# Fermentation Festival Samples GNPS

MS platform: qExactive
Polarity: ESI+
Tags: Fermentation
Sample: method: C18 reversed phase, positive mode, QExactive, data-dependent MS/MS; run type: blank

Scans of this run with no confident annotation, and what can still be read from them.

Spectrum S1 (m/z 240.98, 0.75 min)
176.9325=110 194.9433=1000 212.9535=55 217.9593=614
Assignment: Reads as inorganic or metal-containing ion.

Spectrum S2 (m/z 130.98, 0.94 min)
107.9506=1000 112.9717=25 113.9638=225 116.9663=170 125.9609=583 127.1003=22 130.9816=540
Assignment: Reads as inorganic or metal-containing ion.

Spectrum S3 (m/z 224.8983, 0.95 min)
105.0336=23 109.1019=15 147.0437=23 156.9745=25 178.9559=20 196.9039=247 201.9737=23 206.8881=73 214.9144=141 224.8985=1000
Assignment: Reads as inorganic or metal-containing ion.

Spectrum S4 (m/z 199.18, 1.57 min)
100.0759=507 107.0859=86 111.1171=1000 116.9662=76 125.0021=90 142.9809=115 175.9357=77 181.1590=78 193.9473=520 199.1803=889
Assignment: Fragments with one fitting formula: 111.1171 C8H15+.

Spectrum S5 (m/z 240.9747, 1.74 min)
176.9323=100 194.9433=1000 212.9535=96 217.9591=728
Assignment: Reads as inorganic or metal-containing ion.

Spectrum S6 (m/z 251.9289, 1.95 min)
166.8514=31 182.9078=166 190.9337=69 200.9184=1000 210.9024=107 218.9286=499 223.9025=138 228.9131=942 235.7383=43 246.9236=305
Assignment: Reads as inorganic or metal-containing ion.

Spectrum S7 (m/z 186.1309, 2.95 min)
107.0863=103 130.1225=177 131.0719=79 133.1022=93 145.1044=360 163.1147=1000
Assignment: No annotation.

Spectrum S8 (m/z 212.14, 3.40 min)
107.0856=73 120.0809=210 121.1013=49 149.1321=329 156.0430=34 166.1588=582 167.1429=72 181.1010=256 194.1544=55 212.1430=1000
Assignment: Fragments with one fitting formula: 121.1013 C9H13+, 120.0809 C8H10N+, 107.0856 C8H11+. Possible markers: 120.0809 (phenylalanine immonium).

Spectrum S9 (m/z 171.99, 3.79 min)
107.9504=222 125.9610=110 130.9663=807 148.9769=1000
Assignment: Reads as inorganic or metal-containing ion.

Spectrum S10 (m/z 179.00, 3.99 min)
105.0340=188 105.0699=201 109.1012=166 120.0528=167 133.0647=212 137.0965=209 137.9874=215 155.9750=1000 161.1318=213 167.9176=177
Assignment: No annotation.

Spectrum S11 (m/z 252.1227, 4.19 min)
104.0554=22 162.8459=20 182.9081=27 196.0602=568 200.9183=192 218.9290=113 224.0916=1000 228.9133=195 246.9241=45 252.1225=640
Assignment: Unassigned.

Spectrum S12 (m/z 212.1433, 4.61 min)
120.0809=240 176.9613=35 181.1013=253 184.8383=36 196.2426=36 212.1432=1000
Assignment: Fragments with one fitting formula: 120.0809 C8H10N+. Possible markers: 120.0809 (phenylalanine immonium).

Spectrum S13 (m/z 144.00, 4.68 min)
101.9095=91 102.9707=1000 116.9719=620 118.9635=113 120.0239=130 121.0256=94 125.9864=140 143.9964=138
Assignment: Reads as inorganic or metal-containing ion.

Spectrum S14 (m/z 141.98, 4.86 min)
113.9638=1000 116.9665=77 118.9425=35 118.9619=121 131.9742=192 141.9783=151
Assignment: Reads as inorganic or metal-containing ion.

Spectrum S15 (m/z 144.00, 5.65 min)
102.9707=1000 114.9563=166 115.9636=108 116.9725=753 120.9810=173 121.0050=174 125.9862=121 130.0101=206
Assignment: Reads as inorganic or metal-containing ion.
